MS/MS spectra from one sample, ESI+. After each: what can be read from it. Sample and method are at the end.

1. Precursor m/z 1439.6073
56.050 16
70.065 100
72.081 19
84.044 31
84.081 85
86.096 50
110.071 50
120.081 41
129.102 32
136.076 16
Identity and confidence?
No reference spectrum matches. No confident formula. Small ions: 136.076 C8H10NO+, 110.071 C5H8N3+, 86.096 C5H12N+, 84.081 C5H10N+, 84.044 C4H6NO+, 72.081 C4H10N+, 70.065 C4H8N+, 56.050 C3H6N+. Observed at 292 s.

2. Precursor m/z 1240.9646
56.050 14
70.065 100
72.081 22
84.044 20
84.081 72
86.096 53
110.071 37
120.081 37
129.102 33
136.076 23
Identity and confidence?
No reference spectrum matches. No confident formula. Small ions: 136.076 C8H10NO+, 110.071 C5H8N3+, 86.096 C5H12N+, 84.081 C5H10N+, 84.044 C4H6NO+, 72.081 C4H10N+, 70.065 C4H8N+, 56.050 C3H6N+. Observed at 293 s.

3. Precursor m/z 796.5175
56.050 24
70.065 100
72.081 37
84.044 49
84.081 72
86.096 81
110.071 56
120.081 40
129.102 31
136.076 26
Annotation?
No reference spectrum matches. No confident formula. Small ions: 136.076 C8H10NO+, 110.071 C5H8N3+, 86.096 C5H12N+, 84.081 C5H10N+, 84.044 C4H6NO+, 72.081 C4H10N+, 70.065 C4H8N+, 56.050 C3H6N+. Observed at 294 s.

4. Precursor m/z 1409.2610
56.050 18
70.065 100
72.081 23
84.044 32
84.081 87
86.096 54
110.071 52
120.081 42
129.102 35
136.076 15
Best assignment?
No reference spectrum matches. No confident formula. Small ions: 136.076 C8H10NO+, 110.071 C5H8N3+, 86.096 C5H12N+, 84.081 C5H10N+, 84.044 C4H6NO+, 72.081 C4H10N+, 70.065 C4H8N+, 56.050 C3H6N+. Observed at 294 s.

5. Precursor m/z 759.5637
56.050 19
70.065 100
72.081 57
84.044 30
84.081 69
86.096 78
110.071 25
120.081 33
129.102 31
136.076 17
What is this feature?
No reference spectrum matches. Ranked ion formulas (unconfirmed): C41H80N2O8P+, score 0.48. Small ions: 136.076 C8H10NO+, 110.071 C5H8N3+, 86.096 C5H12N+, 84.081 C5H10N+, 84.044 C4H6NO+, 72.081 C4H10N+, 70.065 C4H8N+, 56.050 C3H6N+. Observed at 294 s.

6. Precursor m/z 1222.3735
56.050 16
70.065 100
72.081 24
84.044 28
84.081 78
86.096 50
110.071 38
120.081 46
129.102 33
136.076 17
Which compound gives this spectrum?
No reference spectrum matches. No confident formula. Small ions: 136.076 C8H10NO+, 110.071 C5H8N3+, 86.096 C5H12N+, 84.081 C5H10N+, 84.044 C4H6NO+, 72.081 C4H10N+, 70.065 C4H8N+, 56.050 C3H6N+. Observed at 295 s.

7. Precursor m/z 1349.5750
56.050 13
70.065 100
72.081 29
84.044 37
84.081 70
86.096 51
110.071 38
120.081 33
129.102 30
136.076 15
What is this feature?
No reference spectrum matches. No confident formula. Small ions: 136.076 C8H10NO+, 110.071 C5H8N3+, 86.096 C5H12N+, 84.081 C5H10N+, 84.044 C4H6NO+, 72.081 C4H10N+, 70.065 C4H8N+, 56.050 C3H6N+. Observed at 296 s.

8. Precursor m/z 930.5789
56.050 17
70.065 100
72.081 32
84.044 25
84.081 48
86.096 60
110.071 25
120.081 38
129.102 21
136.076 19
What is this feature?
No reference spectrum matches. No confident formula. Small ions: 136.076 C8H10NO+, 110.071 C5H8N3+, 86.096 C5H12N+, 84.081 C5H10N+, 84.044 C4H6NO+, 72.081 C4H10N+, 70.065 C4H8N+, 56.050 C3H6N+. Observed at 299 s.

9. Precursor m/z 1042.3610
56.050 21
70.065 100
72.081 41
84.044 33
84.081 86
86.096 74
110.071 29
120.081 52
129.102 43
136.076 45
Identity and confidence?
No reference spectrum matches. No confident formula. Small ions: 136.076 C8H10NO+, 110.071 C5H8N3+, 86.096 C5H12N+, 84.081 C5H10N+, 84.044 C4H6NO+, 72.081 C4H10N+, 70.065 C4H8N+, 56.050 C3H6N+. Observed at 299 s.

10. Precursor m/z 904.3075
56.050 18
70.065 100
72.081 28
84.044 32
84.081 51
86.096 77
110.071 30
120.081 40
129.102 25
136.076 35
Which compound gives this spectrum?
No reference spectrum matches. No confident formula. Small ions: 136.076 C8H10NO+, 110.071 C5H8N3+, 86.096 C5H12N+, 84.081 C5H10N+, 84.044 C4H6NO+, 72.081 C4H10N+, 70.065 C4H8N+, 56.050 C3H6N+. Observed at 300 s.

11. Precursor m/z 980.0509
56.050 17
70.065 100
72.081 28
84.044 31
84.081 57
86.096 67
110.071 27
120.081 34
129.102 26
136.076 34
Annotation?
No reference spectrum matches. No confident formula. Small ions: 136.076 C8H10NO+, 110.071 C5H8N3+, 86.096 C5H12N+, 84.081 C5H10N+, 84.044 C4H6NO+, 72.081 C4H10N+, 70.065 C4H8N+, 56.050 C3H6N+. Observed at 301 s.

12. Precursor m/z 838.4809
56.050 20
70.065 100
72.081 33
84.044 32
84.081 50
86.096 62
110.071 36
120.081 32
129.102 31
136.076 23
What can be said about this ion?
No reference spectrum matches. No confident formula. Small ions: 136.076 C8H10NO+, 110.071 C5H8N3+, 86.096 C5H12N+, 84.081 C5H10N+, 84.044 C4H6NO+, 72.081 C4H10N+, 70.065 C4H8N+, 56.050 C3H6N+. Observed at 301 s.

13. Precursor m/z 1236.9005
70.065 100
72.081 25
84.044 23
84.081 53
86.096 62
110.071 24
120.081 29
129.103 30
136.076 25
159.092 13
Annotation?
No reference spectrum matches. No confident formula. Small ions: 159.092 C10H11N2+, 136.076 C8H10NO+, 110.071 C5H8N3+, 86.096 C5H12N+, 84.081 C5H10N+, 84.044 C4H6NO+, 72.081 C4H10N+, 70.065 C4H8N+. Observed at 302 s.

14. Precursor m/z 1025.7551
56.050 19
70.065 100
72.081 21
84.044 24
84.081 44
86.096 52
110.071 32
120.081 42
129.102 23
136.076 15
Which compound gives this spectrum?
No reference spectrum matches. No confident formula. Small ions: 136.076 C8H10NO+, 110.071 C5H8N3+, 86.096 C5H12N+, 84.081 C5H10N+, 84.044 C4H6NO+, 72.081 C4H10N+, 70.065 C4H8N+, 56.050 C3H6N+. Observed at 303 s.

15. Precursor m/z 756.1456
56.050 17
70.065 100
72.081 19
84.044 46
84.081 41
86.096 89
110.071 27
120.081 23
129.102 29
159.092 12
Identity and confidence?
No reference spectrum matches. No confident formula. Small ions: 110.071 C5H8N3+, 86.096 C5H12N+, 84.081 C5H10N+, 84.044 C4H6NO+, 72.081 C4H10N+, 70.065 C4H8N+, 56.050 C3H6N+. Observed at 303 s.

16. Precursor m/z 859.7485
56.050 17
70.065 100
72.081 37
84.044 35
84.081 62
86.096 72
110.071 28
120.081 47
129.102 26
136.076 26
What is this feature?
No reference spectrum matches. No confident formula. Small ions: 136.076 C8H10NO+, 110.071 C5H8N3+, 86.096 C5H12N+, 84.081 C5H10N+, 84.044 C4H6NO+, 72.081 C4H10N+, 70.065 C4H8N+, 56.050 C3H6N+. Observed at 303 s.

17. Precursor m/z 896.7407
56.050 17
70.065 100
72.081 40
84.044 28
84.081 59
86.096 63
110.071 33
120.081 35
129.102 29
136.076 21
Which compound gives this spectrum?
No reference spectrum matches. No confident formula. Small ions: 136.076 C8H10NO+, 110.071 C5H8N3+, 86.096 C5H12N+, 84.081 C5H10N+, 84.044 C4H6NO+, 72.081 C4H10N+, 70.065 C4H8N+, 56.050 C3H6N+. Observed at 304 s.

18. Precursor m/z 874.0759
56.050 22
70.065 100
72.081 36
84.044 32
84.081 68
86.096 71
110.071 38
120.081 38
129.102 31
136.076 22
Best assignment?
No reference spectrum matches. No confident formula. Small ions: 136.076 C8H10NO+, 110.071 C5H8N3+, 86.096 C5H12N+, 84.081 C5H10N+, 84.044 C4H6NO+, 72.081 C4H10N+, 70.065 C4H8N+, 56.050 C3H6N+. Observed at 304 s.

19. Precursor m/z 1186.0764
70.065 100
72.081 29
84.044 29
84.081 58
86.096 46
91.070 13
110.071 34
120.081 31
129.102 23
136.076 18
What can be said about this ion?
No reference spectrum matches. No confident formula. Small ions: 136.076 C8H10NO+, 110.071 C5H8N3+, 86.096 C5H12N+, 84.081 C5H10N+, 84.044 C4H6NO+, 72.081 C4H10N+, 70.065 C4H8N+. Observed at 304 s.

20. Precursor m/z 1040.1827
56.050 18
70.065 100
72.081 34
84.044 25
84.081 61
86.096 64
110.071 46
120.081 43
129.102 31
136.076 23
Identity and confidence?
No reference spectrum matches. No confident formula. Small ions: 136.076 C8H10NO+, 110.071 C5H8N3+, 86.096 C5H12N+, 84.081 C5H10N+, 84.044 C4H6NO+, 72.081 C4H10N+, 70.065 C4H8N+, 56.050 C3H6N+. Observed at 304 s.

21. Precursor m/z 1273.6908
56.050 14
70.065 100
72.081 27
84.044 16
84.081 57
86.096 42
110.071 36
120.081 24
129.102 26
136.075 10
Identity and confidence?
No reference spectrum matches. No confident formula. Small ions: 136.075 C8H10NO+, 110.071 C5H8N3+, 86.096 C5H12N+, 84.081 C5H10N+, 84.044 C4H6NO+, 72.081 C4H10N+, 70.065 C4H8N+, 56.050 C3H6N+. Observed at 304 s.

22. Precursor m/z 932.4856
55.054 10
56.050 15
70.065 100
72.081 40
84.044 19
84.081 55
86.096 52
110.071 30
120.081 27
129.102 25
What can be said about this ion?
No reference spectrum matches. No confident formula. Small ions: 110.071 C5H8N3+, 86.096 C5H12N+, 84.081 C5H10N+, 84.044 C4H6NO+, 72.081 C4H10N+, 70.065 C4H8N+, 56.050 C3H6N+, 55.054 C4H7+. Observed at 305 s.

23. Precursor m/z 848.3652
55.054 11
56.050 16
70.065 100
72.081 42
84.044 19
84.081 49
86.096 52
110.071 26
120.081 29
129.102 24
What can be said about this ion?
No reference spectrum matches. No confident formula. Small ions: 110.071 C5H8N3+, 86.096 C5H12N+, 84.081 C5H10N+, 84.044 C4H6NO+, 72.081 C4H10N+, 70.065 C4H8N+, 56.050 C3H6N+, 55.054 C4H7+. Observed at 305 s.

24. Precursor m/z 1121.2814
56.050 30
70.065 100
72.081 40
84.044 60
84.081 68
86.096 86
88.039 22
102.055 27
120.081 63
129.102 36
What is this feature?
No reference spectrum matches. No confident formula. Small ions: 102.055 C4H8NO2+, 88.039 C3H6NO2+, 86.096 C5H12N+, 84.081 C5H10N+, 84.044 C4H6NO+, 72.081 C4H10N+, 70.065 C4H8N+, 56.050 C3H6N+. Observed at 306 s.

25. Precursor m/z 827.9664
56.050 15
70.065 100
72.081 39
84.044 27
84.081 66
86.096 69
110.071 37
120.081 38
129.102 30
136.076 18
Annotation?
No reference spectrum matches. No confident formula. Small ions: 136.076 C8H10NO+, 110.071 C5H8N3+, 86.096 C5H12N+, 84.081 C5H10N+, 84.044 C4H6NO+, 72.081 C4H10N+, 70.065 C4H8N+, 56.050 C3H6N+. Observed at 306 s.

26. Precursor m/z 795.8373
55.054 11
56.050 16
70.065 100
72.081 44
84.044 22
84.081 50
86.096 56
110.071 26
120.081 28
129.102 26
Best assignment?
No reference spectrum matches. No confident formula. Small ions: 110.071 C5H8N3+, 86.096 C5H12N+, 84.081 C5H10N+, 84.044 C4H6NO+, 72.081 C4H10N+, 70.065 C4H8N+, 56.050 C3H6N+, 55.054 C4H7+. Observed at 307 s.

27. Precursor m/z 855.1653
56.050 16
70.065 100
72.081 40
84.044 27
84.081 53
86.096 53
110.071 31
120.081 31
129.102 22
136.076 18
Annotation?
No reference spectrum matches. No confident formula. Small ions: 136.076 C8H10NO+, 110.071 C5H8N3+, 86.096 C5H12N+, 84.081 C5H10N+, 84.044 C4H6NO+, 72.081 C4H10N+, 70.065 C4H8N+, 56.050 C3H6N+. Observed at 307 s.

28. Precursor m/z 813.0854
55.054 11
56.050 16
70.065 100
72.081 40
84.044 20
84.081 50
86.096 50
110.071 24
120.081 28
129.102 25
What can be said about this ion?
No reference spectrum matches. No confident formula. Small ions: 110.071 C5H8N3+, 86.096 C5H12N+, 84.081 C5H10N+, 84.044 C4H6NO+, 72.081 C4H10N+, 70.065 C4H8N+, 56.050 C3H6N+, 55.054 C4H7+. Observed at 308 s.

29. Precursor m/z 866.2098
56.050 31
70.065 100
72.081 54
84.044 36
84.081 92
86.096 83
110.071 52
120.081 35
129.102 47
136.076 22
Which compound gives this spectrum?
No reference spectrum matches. No confident formula. Small ions: 136.076 C8H10NO+, 110.071 C5H8N3+, 86.096 C5H12N+, 84.081 C5H10N+, 84.044 C4H6NO+, 72.081 C4H10N+, 70.065 C4H8N+, 56.050 C3H6N+. Observed at 309 s.

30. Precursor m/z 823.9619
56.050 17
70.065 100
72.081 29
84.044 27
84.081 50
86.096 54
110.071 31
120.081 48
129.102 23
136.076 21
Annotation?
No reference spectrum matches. No confident formula. Small ions: 136.076 C8H10NO+, 110.071 C5H8N3+, 86.096 C5H12N+, 84.081 C5H10N+, 84.044 C4H6NO+, 72.081 C4H10N+, 70.065 C4H8N+, 56.050 C3H6N+. Observed at 310 s.

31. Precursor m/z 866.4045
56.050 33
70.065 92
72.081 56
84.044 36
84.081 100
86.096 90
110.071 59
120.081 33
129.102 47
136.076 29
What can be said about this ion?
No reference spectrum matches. No confident formula. Small ions: 136.076 C8H10NO+, 110.071 C5H8N3+, 86.096 C5H12N+, 84.081 C5H10N+, 84.044 C4H6NO+, 72.081 C4H10N+, 70.065 C4H8N+, 56.050 C3H6N+. Observed at 310 s.

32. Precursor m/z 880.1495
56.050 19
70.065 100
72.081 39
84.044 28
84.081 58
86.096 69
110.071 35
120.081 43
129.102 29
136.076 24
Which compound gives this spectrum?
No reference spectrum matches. No confident formula. Small ions: 136.076 C8H10NO+, 110.071 C5H8N3+, 86.096 C5H12N+, 84.081 C5H10N+, 84.044 C4H6NO+, 72.081 C4H10N+, 70.065 C4H8N+, 56.050 C3H6N+. Observed at 311 s.

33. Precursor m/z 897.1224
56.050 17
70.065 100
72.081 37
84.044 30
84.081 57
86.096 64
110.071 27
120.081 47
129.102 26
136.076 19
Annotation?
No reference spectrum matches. No confident formula. Small ions: 136.076 C8H10NO+, 110.071 C5H8N3+, 86.096 C5H12N+, 84.081 C5H10N+, 84.044 C4H6NO+, 72.081 C4H10N+, 70.065 C4H8N+, 56.050 C3H6N+. Observed at 312 s.

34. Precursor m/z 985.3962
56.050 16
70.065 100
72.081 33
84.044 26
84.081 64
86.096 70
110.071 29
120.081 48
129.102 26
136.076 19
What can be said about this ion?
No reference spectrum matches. No confident formula. Small ions: 136.076 C8H10NO+, 110.071 C5H8N3+, 86.096 C5H12N+, 84.081 C5H10N+, 84.044 C4H6NO+, 72.081 C4H10N+, 70.065 C4H8N+, 56.050 C3H6N+. Observed at 312 s.

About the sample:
Source: Mus musculus
Mass spectrometer: Q Exactive
Preparation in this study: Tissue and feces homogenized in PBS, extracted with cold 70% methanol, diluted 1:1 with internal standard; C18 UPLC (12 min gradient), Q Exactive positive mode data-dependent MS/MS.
Extract: 70% methanol
Material: liver
Dataset: BAAT knockout mouse metabolome
